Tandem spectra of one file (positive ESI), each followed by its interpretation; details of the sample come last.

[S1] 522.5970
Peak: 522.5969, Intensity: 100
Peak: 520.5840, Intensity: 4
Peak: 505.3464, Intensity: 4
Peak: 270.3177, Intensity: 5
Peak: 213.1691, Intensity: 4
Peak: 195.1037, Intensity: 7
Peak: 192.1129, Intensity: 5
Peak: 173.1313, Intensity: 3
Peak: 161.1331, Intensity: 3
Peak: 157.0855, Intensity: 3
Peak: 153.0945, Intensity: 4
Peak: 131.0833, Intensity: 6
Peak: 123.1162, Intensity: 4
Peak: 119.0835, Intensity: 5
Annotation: Ion formula probably C36H76N+. RT = 9.3 min

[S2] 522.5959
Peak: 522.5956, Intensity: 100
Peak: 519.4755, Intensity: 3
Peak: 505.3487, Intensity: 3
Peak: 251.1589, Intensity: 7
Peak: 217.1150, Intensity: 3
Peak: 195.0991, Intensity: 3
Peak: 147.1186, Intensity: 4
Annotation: Ion formula probably C36H76N+. A better scan would help confirm this. RT = 9.3 min

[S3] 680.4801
Peak: 665.4577, Intensity: 13
Peak: 664.4531, Intensity: 48
Peak: 663.4515, Intensity: 100 "C42H64O4P+ (NH3 lost)"
Peak: 608.3914, Intensity: 10
Peak: 607.3885, Intensity: 16 "C38H56O4P+ (C4H11N lost)"
Peak: 553.3219, Intensity: 7
Peak: 552.3290, Intensity: 10
Peak: 551.3282, Intensity: 34 "C34H48O4P+ (C8H19N lost)"
Peak: 497.2719, Intensity: 4
Peak: 496.2691, Intensity: 24
Peak: 495.2659, Intensity: 81 "C30H40O4P+ (C12H27N lost)"
Peak: 440.2054, Intensity: 11
Peak: 439.2023, Intensity: 38 "C26H32O4P+"
Peak: 383.1392, Intensity: 5 "C22H24O4P+"
Annotation: Ion formula probably C42H67NO4P+. (p = 0.86). RT = 11.2 min

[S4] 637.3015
Peak: 637.3016, Intensity: 100 "C37H41N4O6+ precursor"
Peak: 635.4904, Intensity: 6
Peak: 635.4116, Intensity: 6
Peak: 606.2776, Intensity: 6
Peak: 605.2750, Intensity: 10 "C36H37N4O5+ (CH4O lost)"
Peak: 573.2488, Intensity: 11 "C35H33N4O4+ (C2H8O2 lost)"
Peak: 564.2668, Intensity: 10
Peak: 563.2673, Intensity: 16 "C34H35N4O4+ (C3H6O2 lost)"
Peak: 547.2722, Intensity: 6 "C34H35N4O3+ (C3H6O3 lost)"
Peak: 546.2594, Intensity: 19 "C31H36N3O6+ (C6H5N lost)"
Peak: 545.2541, Intensity: 23 "C34H33N4O3+ (C3H8O3 lost)"
Peak: 536.2755, Intensity: 7
Peak: 535.2701, Intensity: 19 "C33H35N4O3+ (C4H6O3 lost)"
Peak: 460.2314, Intensity: 6 "C23H32N4O6+•"
Annotation: Ion C37H41N4O6+, likely [M+H]+ of C37H40N4O6; structure open. Class: Tetrapyrroles and derivatives. A better scan would help confirm this. (p = 0.91). RT = 9.7 min.
Candidates for C37H40N4O6 [M+H]+, with the chance of each: C=Cc1c(C)c2cc3[nH]c(cc4nc(c(CC(=O)OC)c5nc(cc1[nH]2)C(C)=C5C(=O)OC)C(CCC(=O)OC)C4C)c(C)c3C=C: 0.30; C=Cc1cc2cc3[nH]c(cc4nc(cc5nc(cc1[nH]2)C(C)=C5CCC(=O)OC)C(CCC(=O)OC)=C4C)c(C)c3CCC(=O)OC: 0.03; other: 0.67

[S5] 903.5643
Peak: 903.5651, Intensity: 100
Peak: 900.5671, Intensity: 14
Peak: 606.2830, Intensity: 29 "C38H40NO6+"
Peak: 575.2655, Intensity: 10 "C35H35N4O4+"
Peak: 548.2750, Intensity: 11 "C31H38N3O6+"
Peak: 535.4123, Intensity: 11
Peak: 521.2513, Intensity: 19
Peak: 520.2463, Intensity: 58
Peak: 519.2382, Intensity: 24
Peak: 492.2514, Intensity: 22
Peak: 461.2304, Intensity: 10
Peak: 460.2241, Intensity: 19
Peak: 350.3036, Intensity: 30
Peak: 168.1021, Intensity: 11 "C9H14NO2+"
Annotation: Ion C55H75N4O7+, likely [M+H]+ of C55H74N4O7; structure open. Class: Tetrapyrroles and derivatives. (p = 0.78). RT = 10.7 min

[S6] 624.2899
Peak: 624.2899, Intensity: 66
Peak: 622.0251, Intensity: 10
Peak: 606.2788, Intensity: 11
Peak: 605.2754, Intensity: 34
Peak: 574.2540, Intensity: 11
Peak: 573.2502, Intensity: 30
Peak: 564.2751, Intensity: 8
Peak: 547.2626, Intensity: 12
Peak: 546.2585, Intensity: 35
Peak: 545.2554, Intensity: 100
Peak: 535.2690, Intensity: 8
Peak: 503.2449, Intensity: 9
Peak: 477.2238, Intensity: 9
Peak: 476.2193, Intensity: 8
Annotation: Formula candidates: C31H47NO10P+, score 0.84. Top candidate: [M+H]+ of C31H46NO10P. Assuming C31H47NO10P+: assigned ions: 564.2751 C29H43NO8P+, 476.2193 C25H35NO6P+. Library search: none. RT = 9.2 min

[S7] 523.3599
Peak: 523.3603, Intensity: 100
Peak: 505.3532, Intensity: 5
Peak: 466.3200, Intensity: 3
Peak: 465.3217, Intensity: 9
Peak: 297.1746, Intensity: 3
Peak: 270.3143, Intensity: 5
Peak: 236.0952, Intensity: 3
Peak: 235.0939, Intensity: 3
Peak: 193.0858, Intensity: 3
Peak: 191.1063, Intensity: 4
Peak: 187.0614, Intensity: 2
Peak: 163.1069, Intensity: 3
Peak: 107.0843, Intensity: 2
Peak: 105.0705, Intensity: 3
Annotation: Low-mass fragments fit 163.1069 C6H15N2O3+, 105.0705 C8H9+. No confident formula. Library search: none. RT = 9.0 min

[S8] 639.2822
Peak: 639.2827, Intensity: 100 "C36H39N4O7+ precursor"
Peak: 621.2674, Intensity: 7 "C36H37N4O6+ (H2O lost)"
Peak: 579.2598, Intensity: 9 "C34H35N4O5+ (C2H4O2 lost)"
Peak: 562.2491, Intensity: 7 "C35H34N2O5+•"
Peak: 561.2535, Intensity: 7
Peak: 552.2725, Intensity: 15
Peak: 536.2706, Intensity: 8
Peak: 535.2672, Intensity: 15
Peak: 507.2756, Intensity: 12
Peak: 503.2445, Intensity: 8
Peak: 492.2155, Intensity: 7
Peak: 465.2273, Intensity: 9
Peak: 451.2129, Intensity: 11
Peak: 422.2474, Intensity: 7 "C30H32NO+"
Annotation: Ion formula probably C36H39N4O7+. (p = 0.58). RT = 9.1 min

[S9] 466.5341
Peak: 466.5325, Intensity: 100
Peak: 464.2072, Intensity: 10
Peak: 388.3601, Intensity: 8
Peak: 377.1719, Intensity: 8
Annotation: Ion formula probably C32H68N+. RT = 11.1 min

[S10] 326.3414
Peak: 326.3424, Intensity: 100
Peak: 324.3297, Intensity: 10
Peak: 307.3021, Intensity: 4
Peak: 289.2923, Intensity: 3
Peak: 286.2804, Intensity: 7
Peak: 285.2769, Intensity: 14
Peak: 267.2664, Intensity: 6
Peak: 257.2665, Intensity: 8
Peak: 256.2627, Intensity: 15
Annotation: [M+H]+ of C21H43NO; a weak lead is amylamine-C16:0, CCCCCCCCCCCCCCCC(=O)NCCCCC or something close to it. RT = 9.7 min

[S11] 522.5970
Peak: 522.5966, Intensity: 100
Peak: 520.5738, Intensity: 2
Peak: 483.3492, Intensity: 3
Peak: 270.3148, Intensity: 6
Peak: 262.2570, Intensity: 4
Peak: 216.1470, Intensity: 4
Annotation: Ion formula C36H76N+; adduct and structure open. RT = 11.4 min

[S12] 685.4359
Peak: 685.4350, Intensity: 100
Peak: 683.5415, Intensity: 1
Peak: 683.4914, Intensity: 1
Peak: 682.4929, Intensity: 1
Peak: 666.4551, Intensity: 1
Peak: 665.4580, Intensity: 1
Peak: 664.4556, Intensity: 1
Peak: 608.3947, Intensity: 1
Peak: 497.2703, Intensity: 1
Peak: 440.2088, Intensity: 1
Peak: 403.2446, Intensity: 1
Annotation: Ion formula probably C42H63NaO4P+. Another ion of the same compound would help confirm this. RT = 11.2 min

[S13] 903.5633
Peak: 903.5641, Intensity: 100 "C55H75N4O7+ precursor"
Peak: 886.5583, Intensity: 9 "C55H74N4O6+•"
Peak: 635.2849, Intensity: 9 "C37H39N4O6+"
Peak: 607.2871, Intensity: 12
Peak: 606.2845, Intensity: 32 "C38H40NO6+"
Peak: 548.2750, Intensity: 9 "C31H38N3O6+"
Peak: 521.2512, Intensity: 19
Peak: 520.2482, Intensity: 56 "C34H34NO4+"
Peak: 519.2397, Intensity: 18
Peak: 505.2220, Intensity: 11
Peak: 493.2562, Intensity: 9
Peak: 492.2519, Intensity: 18
Peak: 461.2328, Intensity: 10
Peak: 460.2268, Intensity: 21 "C32H30NO2+"
Annotation: Ion formula probably C55H75N4O7+. A better scan would help confirm this. (p = 0.77). RT = 10.7 min

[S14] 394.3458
Peak: 394.3451, Intensity: 100 "C28H44N+ precursor"
Peak: 392.3908, Intensity: 5
Peak: 379.3135, Intensity: 2
Peak: 324.2664, Intensity: 3 "C23H34N+ (*C(C)(C)c1ccc(Nc2ccc(C(C)(C)CC(C)(C)C)cc2)cc1)"
Peak: 323.2570, Intensity: 8
Peak: 322.2541, Intensity: 8 "C23H32N+ (*C(C)(C)c1ccc(Nc2ccc(C(C)(C)CC(C)(C)C)cc2)cc1)"
Peak: 172.0873, Intensity: 2
Peak: 135.0967, Intensity: 4
Peak: 134.0960, Intensity: 20 "C9H12N+"
Peak: 130.1569, Intensity: 2
Peak: 119.0733, Intensity: 3 "C8H9N+•"
Annotation: [M+H]+ of C28H43N, probably DODPA, CC(C)(C)CC(C)(C)c1ccc(Nc2ccc(C(C)(C)CC(C)(C)C)cc2)cc1. Class: Benzene and substituted derivatives. A better scan would help confirm this. (p = 0.76). RT = 11.0 min.
Candidates for C28H43N [M+H]+, with the chance of each: DODPA, CC(C)(C)CC(C)(C)c1ccc(Nc2ccc(C(C)(C)CC(C)(C)C)cc2)cc1: 0.76; CCC(C)CC(C)(C)c1ccc(Nc2ccc(C(C)(C)CC(C)(C)C)cc2)cc1: 0.07; other: 0.17

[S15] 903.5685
Peak: 903.5684, Intensity: 100 "C55H75N4O7+ precursor"
Peak: 635.2888, Intensity: 10 "C37H39N4O6+"
Peak: 607.2885, Intensity: 13
Peak: 606.2855, Intensity: 31 "C38H40NO6+"
Peak: 593.2785, Intensity: 9 "C35H37N4O5+"
Peak: 548.2789, Intensity: 11
Peak: 521.2515, Intensity: 23
Peak: 520.2489, Intensity: 70 "C34H34NO4+"
Peak: 519.2415, Intensity: 24 "C32H31N4O3+"
Peak: 505.2244, Intensity: 10
Peak: 493.2572, Intensity: 8
Peak: 492.2543, Intensity: 24 "C33H34NO3+"
Peak: 461.2319, Intensity: 9
Peak: 460.2277, Intensity: 25 "C32H30NO2+"
Annotation: Ion C55H75N4O7+, likely [M+H]+ of C55H74N4O7; structure open. Class: Tetrapyrroles and derivatives. (p = 0.87). RT = 10.8 min.
Candidates for C55H74N4O7 [M+H]+, with the chance of each: C=Cc1c(C)c2cc3nc(c4c5nc(cc6[nH]c(cc1[nH]2)c(C)c6CC)C(C)=C5C(=O)OC4(O)C(=O)OC)C(CCC(=O)OCC=C(C)CCCC(C)CCCC(C)CCCC(C)C)C3C: 0.18; C=Cc1c(C)c2cc3nc(c4c5nc(cc6[nH]c(cc1[nH]2)c(C)c6CC)C(C)=C5C1(O)OOC41C(=O)OC)C(CCC(=O)OCC=C(C)CCCC(C)CCCC(C)CCCC(C)C)C3C: 0.03; other: 0.79

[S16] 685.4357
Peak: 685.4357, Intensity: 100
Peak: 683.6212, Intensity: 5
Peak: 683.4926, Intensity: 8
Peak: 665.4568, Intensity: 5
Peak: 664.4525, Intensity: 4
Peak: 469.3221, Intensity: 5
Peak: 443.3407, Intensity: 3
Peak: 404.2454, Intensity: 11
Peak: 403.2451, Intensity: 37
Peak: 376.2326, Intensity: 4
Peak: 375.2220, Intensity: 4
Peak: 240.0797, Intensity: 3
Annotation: Ion formula probably C42H63NaO4P+. Another ion of the same compound would help confirm this. RT = 11.2 min

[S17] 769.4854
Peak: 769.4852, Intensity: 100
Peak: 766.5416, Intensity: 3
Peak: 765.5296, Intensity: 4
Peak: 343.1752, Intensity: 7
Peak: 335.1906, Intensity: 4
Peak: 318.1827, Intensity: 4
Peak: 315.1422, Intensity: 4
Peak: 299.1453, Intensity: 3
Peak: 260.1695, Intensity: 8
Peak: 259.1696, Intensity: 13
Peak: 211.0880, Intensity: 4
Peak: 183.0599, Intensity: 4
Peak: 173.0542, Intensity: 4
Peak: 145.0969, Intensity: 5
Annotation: Low-mass fragments fit 145.0969 C6H13N2O2+. No confident formula. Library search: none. RT = 9.1 min

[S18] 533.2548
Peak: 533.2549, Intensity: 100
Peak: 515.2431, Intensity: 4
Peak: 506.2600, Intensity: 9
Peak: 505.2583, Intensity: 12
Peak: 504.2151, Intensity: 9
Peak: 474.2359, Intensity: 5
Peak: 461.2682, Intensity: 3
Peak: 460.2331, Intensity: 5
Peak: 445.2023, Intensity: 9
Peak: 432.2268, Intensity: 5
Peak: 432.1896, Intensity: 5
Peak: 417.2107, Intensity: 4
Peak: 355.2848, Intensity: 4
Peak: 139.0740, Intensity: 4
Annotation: Precursor loses H2O to 515.2431, CO to 505.2583. No confident formula. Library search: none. RT = 9.2 min

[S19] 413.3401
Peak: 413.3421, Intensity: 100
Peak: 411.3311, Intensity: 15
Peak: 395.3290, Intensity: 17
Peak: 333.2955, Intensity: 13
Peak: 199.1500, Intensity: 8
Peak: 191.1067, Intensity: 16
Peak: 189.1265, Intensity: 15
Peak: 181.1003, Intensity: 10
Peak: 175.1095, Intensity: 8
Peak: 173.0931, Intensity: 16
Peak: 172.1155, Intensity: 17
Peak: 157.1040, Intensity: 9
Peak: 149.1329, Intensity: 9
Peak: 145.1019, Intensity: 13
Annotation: Ion formula probably C28H45O2+. RT = 9.1 min

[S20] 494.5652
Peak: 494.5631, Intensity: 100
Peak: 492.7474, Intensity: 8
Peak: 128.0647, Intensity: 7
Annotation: Ion formula probably C34H72N+. A better scan would help confirm this. RT = 9.6 min

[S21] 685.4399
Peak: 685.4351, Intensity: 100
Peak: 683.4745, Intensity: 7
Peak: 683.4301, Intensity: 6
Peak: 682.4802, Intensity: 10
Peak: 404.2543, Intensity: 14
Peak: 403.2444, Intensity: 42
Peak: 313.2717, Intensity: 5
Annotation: Ion formula probably C42H63NaO4P+. Another ion of the same compound would help confirm this. RT = 11.2 min

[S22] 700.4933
Peak: 700.4946, Intensity: 17 "C38H71NO8P+ precursor"
Peak: 698.4711, Intensity: 7
Peak: 697.4536, Intensity: 8
Peak: 462.2314, Intensity: 6
Peak: 413.2488, Intensity: 6
Peak: 412.2468, Intensity: 23 "C18H39NO7P+"
Peak: 365.1377, Intensity: 6
Peak: 362.3313, Intensity: 6
Peak: 361.3246, Intensity: 43
Peak: 360.3236, Intensity: 100
Peak: 329.1820, Intensity: 6
Peak: 185.1335, Intensity: 5 "C14H17+"
Peak: 176.1544, Intensity: 5
Peak: 109.1002, Intensity: 5 "C8H13+"
Annotation: Ion formula probably C38H71NO8P+. Class: Glycerophospholipids. (p = 0.84). RT = 10.4 min

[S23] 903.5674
Peak: 903.5662, Intensity: 100 "C55H75N4O7+ precursor"
Peak: 635.2878, Intensity: 11 "C37H39N4O6+"
Peak: 607.2892, Intensity: 12
Peak: 606.2850, Intensity: 36 "C38H40NO6+"
Peak: 593.2768, Intensity: 9 "C35H37N4O5+"
Peak: 548.2783, Intensity: 10
Peak: 521.2520, Intensity: 20
Peak: 520.2482, Intensity: 69 "C34H34NO4+"
Peak: 519.2410, Intensity: 26
Peak: 505.2248, Intensity: 11
Peak: 493.2556, Intensity: 7
Peak: 492.2539, Intensity: 28 "C33H34NO3+"
Peak: 461.2307, Intensity: 9
Peak: 460.2278, Intensity: 22 "C32H30NO2+"
Annotation: Ion formula probably C55H75N4O7+. A better scan would help confirm this. (p = 0.75). RT = 10.8 min

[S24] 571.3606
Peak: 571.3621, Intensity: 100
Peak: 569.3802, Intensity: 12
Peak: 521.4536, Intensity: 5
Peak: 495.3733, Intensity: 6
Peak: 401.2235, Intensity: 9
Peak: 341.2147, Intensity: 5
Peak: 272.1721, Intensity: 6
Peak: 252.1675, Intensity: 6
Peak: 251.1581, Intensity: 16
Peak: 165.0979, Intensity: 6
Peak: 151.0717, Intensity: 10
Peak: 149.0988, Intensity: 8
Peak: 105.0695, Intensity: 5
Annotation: Ion formula C32H52NaO7+; adduct and structure open. A better scan would help confirm this. RT = 9.2 min

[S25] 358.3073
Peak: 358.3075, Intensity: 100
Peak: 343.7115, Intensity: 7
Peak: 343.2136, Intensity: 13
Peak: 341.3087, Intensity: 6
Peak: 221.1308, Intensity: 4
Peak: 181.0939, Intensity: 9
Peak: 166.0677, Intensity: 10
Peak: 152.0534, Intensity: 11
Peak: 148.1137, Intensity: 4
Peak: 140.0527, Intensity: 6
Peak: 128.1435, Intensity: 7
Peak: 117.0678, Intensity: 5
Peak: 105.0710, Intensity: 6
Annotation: Ion formula probably C22H41NNaO+. Another ion of the same compound would help confirm this. RT = 9.3 min

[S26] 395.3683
Peak: 395.3680, Intensity: 100 "C29H47+ precursor"
Peak: 393.2962, Intensity: 6
Peak: 213.1659, Intensity: 4
Peak: 173.1329, Intensity: 6 "C13H17+"
Peak: 159.1168, Intensity: 12 "C12H15+"
Peak: 157.1003, Intensity: 5 "C12H13+"
Peak: 147.1166, Intensity: 8 "C11H15+"
Peak: 145.1013, Intensity: 16 "C11H13+"
Peak: 133.1014, Intensity: 8 "C10H13+"
Peak: 131.0854, Intensity: 4 "C10H11+"
Peak: 119.0856, Intensity: 4 "C9H11+"
Peak: 117.0697, Intensity: 4 "C9H9+"
Peak: 109.1014, Intensity: 4 "C8H13+"
Peak: 105.0699, Intensity: 7 "C8H9+"
Annotation: Ion formula probably C29H47+. Class: Steroids and steroid derivatives. (p = 0.88). RT = 10.0 min.
Candidates, with the chance of each: Ikshusterol, CCC(CCC(C)C1CCC2C3C(O)C=C4CC(O)CCC4(C)C3CCC12C)C(C)C as [M+H-2H2O]+: 0.19; Stigmast-4-ene-3,6-diol, CCC(CCC(C)C1CCC2C3CC(O)C4=CC(O)CCC4(C)C3CCC12C)C(C)C as [M+H-2H2O]+: 0.04; CCC(CCC(C)C1CCC2C3C=CC4=CC=CCC4(C)C3CCC12C)C(C)C as [M+H]+: 0.04; other: 0.73

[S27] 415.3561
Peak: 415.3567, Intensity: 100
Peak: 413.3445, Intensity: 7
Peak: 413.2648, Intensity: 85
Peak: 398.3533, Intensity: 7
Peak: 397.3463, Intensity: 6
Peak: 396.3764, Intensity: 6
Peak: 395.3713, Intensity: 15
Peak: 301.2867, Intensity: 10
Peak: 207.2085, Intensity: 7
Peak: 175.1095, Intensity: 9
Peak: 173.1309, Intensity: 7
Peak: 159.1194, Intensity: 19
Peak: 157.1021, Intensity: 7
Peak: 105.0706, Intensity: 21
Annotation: Ion formula C28H47O2+; adduct and structure open. A better scan would help confirm this. RT = 9.9 min

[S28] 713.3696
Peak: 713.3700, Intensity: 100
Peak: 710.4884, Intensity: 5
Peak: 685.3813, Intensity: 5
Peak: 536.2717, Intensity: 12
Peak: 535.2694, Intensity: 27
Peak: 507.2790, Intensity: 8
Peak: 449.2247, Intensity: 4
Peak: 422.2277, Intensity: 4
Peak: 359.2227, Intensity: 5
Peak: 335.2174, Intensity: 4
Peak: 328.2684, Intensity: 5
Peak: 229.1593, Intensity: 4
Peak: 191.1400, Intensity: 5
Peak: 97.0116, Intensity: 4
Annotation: No confident formula. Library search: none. RT = 10.3 min

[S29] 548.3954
Peak: 383.2155, Intensity: 22
Peak: 361.2377, Intensity: 11 "C22H33O4+ (C10H21NO2 lost)"
Peak: 331.2229, Intensity: 10
Peak: 330.2174, Intensity: 12 "C21H30O3+•"
Peak: 329.2095, Intensity: 68 "C21H29O3+"
Peak: 197.1516, Intensity: 17
Peak: 179.1438, Intensity: 30 "C12H19O+"
Peak: 161.1311, Intensity: 36
Peak: 151.0763, Intensity: 13 "C9H11O2+"
Peak: 134.0666, Intensity: 21
Peak: 133.1004, Intensity: 12 "C10H13+"
Peak: 133.0644, Intensity: 100 "C9H9O+"
Peak: 123.0799, Intensity: 13 "C8H11O+"
Peak: 105.0706, Intensity: 30 "C8H9+"
Annotation: Ion C32H54NO6+, likely [M+NH4]+ of C32H50O6; structure open. (p = 0.77). RT = 10.1 min

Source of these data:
Source: Cyanobacteria
Mass spectrometer: maXis
Study: Cyanobacteria Plate 32 33 34
